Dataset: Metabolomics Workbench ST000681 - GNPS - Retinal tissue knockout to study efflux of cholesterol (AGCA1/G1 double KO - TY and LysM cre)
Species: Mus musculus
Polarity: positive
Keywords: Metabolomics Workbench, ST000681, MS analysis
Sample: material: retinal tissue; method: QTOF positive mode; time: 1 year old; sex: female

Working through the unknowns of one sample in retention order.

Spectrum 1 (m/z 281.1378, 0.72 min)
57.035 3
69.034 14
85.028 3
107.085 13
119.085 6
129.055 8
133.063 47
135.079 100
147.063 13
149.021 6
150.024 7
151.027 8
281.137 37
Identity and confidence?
Mass differences fit C6H10O4 to 135.079. Small ions: 129.055 C6H9O3+, 119.085 C9H11+, 107.085 C8H11+, 69.034 C4H5O+.

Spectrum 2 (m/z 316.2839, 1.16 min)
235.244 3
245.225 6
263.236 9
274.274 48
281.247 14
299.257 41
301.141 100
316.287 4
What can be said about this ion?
Mass differences fit NH3 to 299.257, H2O + NH3 to 281.247, C2H2O to 274.274. Composition C18H38NO3+; not identified further.

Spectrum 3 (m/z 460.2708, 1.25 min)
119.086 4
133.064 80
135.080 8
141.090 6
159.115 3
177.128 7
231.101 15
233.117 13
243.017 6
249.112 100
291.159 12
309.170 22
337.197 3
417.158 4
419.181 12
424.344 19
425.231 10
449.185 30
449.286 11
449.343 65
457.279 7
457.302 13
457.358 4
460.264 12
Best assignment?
C26H38NO6+; most likely C26H34O6 as [M+NH4]+. No structure assigned.

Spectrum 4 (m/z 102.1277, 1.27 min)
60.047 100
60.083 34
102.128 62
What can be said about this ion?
Best ion formula, uncertain: C6H16N+. Much of the strong signal is not assigned to this ion.

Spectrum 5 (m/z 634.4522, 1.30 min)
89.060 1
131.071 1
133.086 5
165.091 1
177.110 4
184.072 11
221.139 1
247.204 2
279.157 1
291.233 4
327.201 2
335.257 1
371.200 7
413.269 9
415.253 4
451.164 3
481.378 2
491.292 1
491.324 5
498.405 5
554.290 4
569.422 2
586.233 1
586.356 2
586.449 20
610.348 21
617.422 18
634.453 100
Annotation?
Mass differences fit NH3 to 617.422, CH4S to 586.449. Small ions: 89.060 C4H9O2+.

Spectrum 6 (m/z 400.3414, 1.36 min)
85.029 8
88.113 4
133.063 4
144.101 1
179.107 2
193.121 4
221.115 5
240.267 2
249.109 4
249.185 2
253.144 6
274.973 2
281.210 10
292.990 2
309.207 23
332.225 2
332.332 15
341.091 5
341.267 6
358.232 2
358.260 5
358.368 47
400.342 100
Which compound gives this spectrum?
Mass differences fit C3H9N to 341.267. Composition C23H46NO4+; not identified further.

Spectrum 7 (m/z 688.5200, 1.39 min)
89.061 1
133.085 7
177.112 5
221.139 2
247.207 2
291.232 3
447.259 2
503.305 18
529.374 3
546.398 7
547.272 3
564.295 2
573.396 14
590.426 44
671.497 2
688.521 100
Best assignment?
Best ion formula, uncertain: C34H74NO12+. A better scan would help confirm this.

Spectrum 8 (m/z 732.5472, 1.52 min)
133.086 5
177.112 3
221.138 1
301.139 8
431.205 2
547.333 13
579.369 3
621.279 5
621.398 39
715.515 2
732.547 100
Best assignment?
Best ion formula, uncertain: C36H78NO13+.

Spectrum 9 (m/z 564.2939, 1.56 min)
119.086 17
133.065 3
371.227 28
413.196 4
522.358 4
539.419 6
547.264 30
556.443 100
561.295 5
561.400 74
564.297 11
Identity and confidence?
Mass differences fit NH3 to 547.264. Small ions: 119.086 C9H11+.

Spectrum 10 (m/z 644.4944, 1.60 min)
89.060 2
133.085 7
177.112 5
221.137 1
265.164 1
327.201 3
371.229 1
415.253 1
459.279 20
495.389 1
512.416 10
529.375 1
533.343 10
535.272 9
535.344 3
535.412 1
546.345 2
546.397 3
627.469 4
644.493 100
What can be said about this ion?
Mass differences fit NH3 to 627.469. [M+NH4]+ of C32H66O11; a weak lead is CCCCCCCCCCCCOCCOCCOCCOCCOCCOCCOCCOCCOCCOCCO or something close to it. Likely class: Organooxygen compounds.
Possible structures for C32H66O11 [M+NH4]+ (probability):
- CCCCCCCCCCCCOCCOCCOCCOCCOCCOCCOCCOCCOCCOCCO, p=0.38
- CC(C)CC(C)CC(CC(C)C)OCCOCCOCCOCCOCCOCCOCCOCCOCCOCCO, p=0.03
- none of these, p=0.59

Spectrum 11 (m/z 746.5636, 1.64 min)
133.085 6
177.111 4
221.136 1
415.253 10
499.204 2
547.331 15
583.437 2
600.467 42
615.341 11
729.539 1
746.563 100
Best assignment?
C37H80NO13+; most likely C37H76O13 as [M+NH4]+. No structure assigned.

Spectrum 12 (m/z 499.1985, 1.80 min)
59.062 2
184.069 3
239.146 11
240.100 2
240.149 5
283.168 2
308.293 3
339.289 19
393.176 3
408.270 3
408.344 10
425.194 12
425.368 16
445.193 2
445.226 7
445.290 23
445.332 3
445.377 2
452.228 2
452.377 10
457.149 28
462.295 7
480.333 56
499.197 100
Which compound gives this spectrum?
Mass differences fit C3H6 to 457.149. Best ion formula, uncertain: C22H38NaO7P2+. This ion alone may not settle the call. Much of the strong signal is not assigned to this ion.

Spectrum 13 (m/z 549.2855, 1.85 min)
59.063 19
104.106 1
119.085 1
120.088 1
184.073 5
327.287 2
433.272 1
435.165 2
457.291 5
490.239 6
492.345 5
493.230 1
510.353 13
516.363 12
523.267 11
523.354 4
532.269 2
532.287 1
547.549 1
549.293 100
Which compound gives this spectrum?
Small ions: 119.085 C9H11+, 104.106 C5H14NO+.

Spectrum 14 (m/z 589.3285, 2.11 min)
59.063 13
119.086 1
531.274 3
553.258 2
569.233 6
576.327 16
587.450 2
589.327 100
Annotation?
Best ion formula, uncertain: C35H45N2O6+. This ion alone may not settle the call.

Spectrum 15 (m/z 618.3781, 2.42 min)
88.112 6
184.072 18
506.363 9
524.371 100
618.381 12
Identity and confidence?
Small ions: 88.112 C5H14N+. Candidate ion formulas, none certain: C31H57NO9P+ (score 0.20, explains 100%).
